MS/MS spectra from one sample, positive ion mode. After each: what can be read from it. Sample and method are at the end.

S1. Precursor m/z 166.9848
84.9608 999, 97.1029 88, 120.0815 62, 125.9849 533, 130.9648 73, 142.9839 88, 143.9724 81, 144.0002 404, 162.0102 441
Reads as inorganic or metal-containing ion. tR 1.1 min.

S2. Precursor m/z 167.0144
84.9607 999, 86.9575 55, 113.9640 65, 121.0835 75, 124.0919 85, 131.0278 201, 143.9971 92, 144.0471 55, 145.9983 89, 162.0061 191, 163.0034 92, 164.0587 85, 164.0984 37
Reads as inorganic or metal-containing ion. tR 2.5 min.

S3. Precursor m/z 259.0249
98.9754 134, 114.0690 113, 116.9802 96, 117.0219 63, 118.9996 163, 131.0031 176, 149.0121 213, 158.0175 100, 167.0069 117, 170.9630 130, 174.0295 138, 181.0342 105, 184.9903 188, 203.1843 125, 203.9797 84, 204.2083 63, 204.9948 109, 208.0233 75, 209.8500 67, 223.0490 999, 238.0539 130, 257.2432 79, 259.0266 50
Precursor loses HCl to 223.0490, 3 H2O to 204.9948. Formula: undetermined. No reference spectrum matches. tR 3.6 min.

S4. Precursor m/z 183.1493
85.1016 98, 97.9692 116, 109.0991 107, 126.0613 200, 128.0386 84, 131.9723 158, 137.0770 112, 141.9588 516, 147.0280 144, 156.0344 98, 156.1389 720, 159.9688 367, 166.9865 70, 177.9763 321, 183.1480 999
Tentative composition C10H19N2O+. May be an in-source fragment. tR 5.7 min.

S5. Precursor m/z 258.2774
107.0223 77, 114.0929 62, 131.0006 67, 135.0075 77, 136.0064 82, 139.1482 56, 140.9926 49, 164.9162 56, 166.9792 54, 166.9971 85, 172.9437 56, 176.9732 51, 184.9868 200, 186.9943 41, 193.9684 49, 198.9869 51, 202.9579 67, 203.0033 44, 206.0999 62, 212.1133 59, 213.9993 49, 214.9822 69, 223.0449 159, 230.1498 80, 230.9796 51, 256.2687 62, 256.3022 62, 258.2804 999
Formula: undetermined. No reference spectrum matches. tR 8.0 min.

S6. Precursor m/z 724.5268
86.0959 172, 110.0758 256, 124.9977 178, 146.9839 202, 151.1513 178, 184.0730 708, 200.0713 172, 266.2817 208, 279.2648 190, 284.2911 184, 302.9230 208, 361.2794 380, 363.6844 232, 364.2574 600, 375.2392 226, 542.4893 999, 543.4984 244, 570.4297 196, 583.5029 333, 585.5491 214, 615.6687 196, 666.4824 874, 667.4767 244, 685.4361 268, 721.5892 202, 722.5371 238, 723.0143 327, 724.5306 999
Tentative composition C41H75NO7P+. tR 8.4 min.

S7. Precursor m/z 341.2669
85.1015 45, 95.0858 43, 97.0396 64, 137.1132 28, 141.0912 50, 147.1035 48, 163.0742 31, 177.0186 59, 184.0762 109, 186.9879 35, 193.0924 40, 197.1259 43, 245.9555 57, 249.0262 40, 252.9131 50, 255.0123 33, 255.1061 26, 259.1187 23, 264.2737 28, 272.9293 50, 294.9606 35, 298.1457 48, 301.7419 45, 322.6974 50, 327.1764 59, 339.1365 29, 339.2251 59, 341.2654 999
Fragments with one fitting formula: 95.0858 C7H11+, 85.1015 C6H13+. Formula: undetermined. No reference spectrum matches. tR 8.7 min.

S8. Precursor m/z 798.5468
128.0793 13, 184.0730 28, 266.2830 25, 281.8927 12, 286.0369 13, 308.2968 37, 326.3040 54 C20H40NO2+, 520.5101 37, 538.5203 999 C34H68NO3+, 539.5242 345, 540.5187 69 C37H66NO+, 556.5252 16, 569.4118 12, 633.8561 17, 637.5120 14, 639.4700 13, 640.6220 30, 672.3839 15, 695.8087 13, 716.4034 18, 718.3860 15, 794.4909 12, 795.3992 13, 795.5765 12, 795.6661 18, 796.5155 16, 796.5931 17, 798.5461 151 C40H81NO12P+ precursor
Likely the lipid PI-Cer 34:0;O3 (C40H80NO12P, [M+H]+). tR 8.8 min.

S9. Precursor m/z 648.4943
155.8176 103, 168.0975 87, 173.0187 103, 189.0022 109, 225.2231 100 C15H29O+, 285.1967 112, 285.2398 999 C17H33O3+, 286.2379 153 C16H32NO3+, 292.2334 84, 317.1823 91, 364.2599 397 C18H39NO4P+, 365.1772 94, 371.7674 137, 380.2820 94, 380.7617 97, 441.7546 84, 447.7081 100, 451.2291 97, 465.7656 97, 482.2180 109, 497.5188 91, 506.2915 100, 506.4369 128, 508.4799 240, 525.2715 84, 529.6794 84, 600.2466 106, 644.9783 156
A weak lead: PE O-30:1, C35H70NO7P, [M+H]+. tR 9.0 min.

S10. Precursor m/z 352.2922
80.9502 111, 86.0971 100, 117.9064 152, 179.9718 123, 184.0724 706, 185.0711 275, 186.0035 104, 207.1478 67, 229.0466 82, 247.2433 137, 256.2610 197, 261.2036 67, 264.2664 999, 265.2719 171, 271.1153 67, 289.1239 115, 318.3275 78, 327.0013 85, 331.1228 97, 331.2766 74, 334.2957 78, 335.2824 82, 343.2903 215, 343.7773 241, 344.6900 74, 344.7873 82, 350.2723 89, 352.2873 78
Fragments with one fitting formula: 86.0971 C5H12N+. Formula: undetermined. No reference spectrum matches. tR 9.2 min.

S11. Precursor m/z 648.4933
95.0819 55, 117.0996 66, 123.0760 53, 135.1191 76, 156.0107 55, 185.1520 59 C11H21O2+, 211.2076 59 C14H27O+, 243.1686 57, 255.2590 57, 257.2039 68, 264.2852 83, 271.2253 55 C16H31O3+, 279.2712 66, 285.2417 999 C17H33O3+, 287.2550 53 C17H35O3+, 295.1674 68, 340.2617 97, 364.1303 78, 364.2625 167 C18H39NO4P+, 408.2555 91, 477.2423 72, 484.7515 83, 485.7534 68, 507.3812 57 C27H56O6P+ (loss of C8H15NO), 507.4785 265 C33H63O3+ (loss of C2H8NO4P), 523.8776 61, 539.9846 63, 648.4993 461 C35H71NO7P+ precursor
Likely the lipid PE O-30:1 (C35H70NO7P, [M+H]+). tR 9.5 min.

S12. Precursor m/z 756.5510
95.0880 21, 97.1028 36, 124.9941 29, 133.1052 23, 144.0677 20, 146.9820 46, 147.1231 28, 184.0731 999 C5H15NO4P+, 185.0777 85, 343.2944 23, 356.3102 28, 363.2533 24, 366.1403 31, 437.0977 27, 478.3455 19, 522.2589 20, 571.4788 30, 572.4714 30, 611.5497 80 C38H76O3P+ (loss of C4H3NO5), 612.5436 68 C37H75NO3P+ (loss of C5H4O5), 613.5441 28, 629.6372 21, 666.4838 33, 703.5614 28, 752.4434 24, 753.5603 112, 754.5475 59, 756.5568 276 C42H79NO8P+ precursor
Likely formula C42H78NO8P ([M+H]+, ion C42H79NO8P+). Class: Glycerophospholipids. tR 10.2 min.

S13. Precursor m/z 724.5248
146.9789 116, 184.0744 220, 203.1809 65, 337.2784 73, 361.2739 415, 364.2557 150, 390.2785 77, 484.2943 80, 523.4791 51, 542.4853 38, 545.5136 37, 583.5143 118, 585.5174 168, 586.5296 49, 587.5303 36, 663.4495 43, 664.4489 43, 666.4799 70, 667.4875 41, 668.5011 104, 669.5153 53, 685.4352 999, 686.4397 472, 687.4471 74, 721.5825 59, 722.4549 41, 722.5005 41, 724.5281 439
Tentative composition C41H75NO7P+. tR 10.3 min.

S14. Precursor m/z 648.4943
135.1173 113 C10H15+, 211.2049 117 C14H27O+, 215.7882 106, 229.2193 106, 244.9902 117, 273.7219 117, 279.2653 190 C19H35O+, 285.2408 999 C17H33O3+, 286.2471 277, 349.1410 142, 364.2617 438 C18H39NO4P+, 365.2695 175, 373.2874 193 C21H42O3P+, 401.8074 120, 408.2485 131 C19H39NO6P+, 411.2598 124, 435.7553 106, 440.2238 150, 452.1516 113, 460.8170 106, 472.2530 146, 507.4805 656 C33H63O3+ (loss of C2H8NO4P), 508.4669 168, 509.4930 113 C33H65O3+ (loss of C2H6NO4P), 554.5255 120, 603.4013 124, 645.5458 153, 648.4919 871 C35H71NO7P+ precursor
Likely formula C35H70NO7P ([M+H]+, ion C35H71NO7P+). tR 10.3 min.

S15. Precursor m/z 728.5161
86.0969 21, 125.0004 29, 146.9817 68 C2H5NaO4P+, 184.0727 999, 185.0756 49, 337.2740 31, 361.2704 18, 362.2770 21, 364.2521 13, 523.4664 16, 542.4847 25, 544.5047 22, 545.4474 51, 585.5238 43 C37H70NaO3+ (loss of CH6NO5P), 589.5221 15, 666.4918 33, 667.4846 22, 668.4932 35, 669.4414 30, 669.4941 17, 685.3340 16, 685.4340 413, 686.4400 171, 687.4433 60, 724.5275 16, 725.5482 28, 726.5446 57, 728.5216 120 C38H76NNaO8P+ precursor
Tentative composition C38H76NNaO8P+. tR 10.6 min.

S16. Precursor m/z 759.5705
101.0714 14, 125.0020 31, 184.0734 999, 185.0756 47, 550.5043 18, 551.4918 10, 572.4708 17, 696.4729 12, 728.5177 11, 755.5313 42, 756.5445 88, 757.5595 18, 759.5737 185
Likely the lipid PC 34:2 (C42H80NO8P, [M+H]+). The selected precursor is its M+1 isotope peak. tR 10.9 min.

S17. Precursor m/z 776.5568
83.0867 171 C6H11+, 86.0983 200, 146.9827 971 C4H4O4P+, 184.0724 999 C5H15NO4P+, 263.2359 152 C18H31O+, 284.0420 102, 385.2729 741, 386.2768 236, 389.3055 629 C25H41O3+, 390.2753 290, 391.2832 119 C24H39O4+, 392.2888 175 C20H43NO4P+, 465.2441 210 C25H38O6P+, 575.5016 370 C37H67O4+, 576.5024 100, 597.4843 799, 598.4870 241, 634.5175 102, 635.5216 106, 636.5434 154 C39H75NO3P+ (loss of C6H4O4), 637.5494 158, 721.4824 663, 722.4852 128, 731.5033 121 C43H72O7P+ (loss of C2H7N), 753.5995 123, 773.5983 149, 774.5396 676, 776.5581 704 C45H79NO7P+ precursor
Tentative composition C45H79NO7P+. tR 12.1 min.

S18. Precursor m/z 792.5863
86.0974 20, 109.1011 14, 125.0004 31, 146.9799 49, 184.0730 999 C5H15NO4P+, 185.0780 48, 186.0799 25, 279.2753 21, 337.2704 18, 361.2600 14, 585.5234 25, 607.5035 46, 628.5294 16, 649.5204 12, 653.5385 16, 654.5658 19, 664.4697 16, 729.4868 27, 730.4900 51, 731.4893 78, 732.5024 39, 733.5007 14, 788.5623 63, 789.5594 72, 789.6082 28, 790.4301 19, 790.5658 244, 792.5869 238 C46H83NO7P+ precursor
Tentative composition C46H83NO7P+. This scan alone may not settle the call. tR 12.1 min.

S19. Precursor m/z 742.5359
83.0623 15, 86.0968 41 C5H12N+, 124.9992 22, 146.9812 64, 164.9889 12, 184.0724 999 C5H15NO4P+, 185.0761 49, 185.1265 12, 265.2567 19, 310.3084 19, 339.3013 13, 341.2997 15, 361.2767 15, 419.2465 20, 460.2764 23, 537.4882 30, 559.4683 47, 560.4768 13, 603.5354 239 C39H71O4+ (loss of C2H6NO4P), 604.4237 17, 604.5352 153, 605.5393 30, 683.4278 19, 683.4710 55 C38H68O8P+ (loss of C3H9N), 739.5463 20, 740.5130 50, 740.5534 42, 742.5341 207 C41H77NO8P+ precursor
Tentative composition C41H77NO8P+. tR 12.2 min.

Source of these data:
Instrument: maXis
Run type: blank
Study: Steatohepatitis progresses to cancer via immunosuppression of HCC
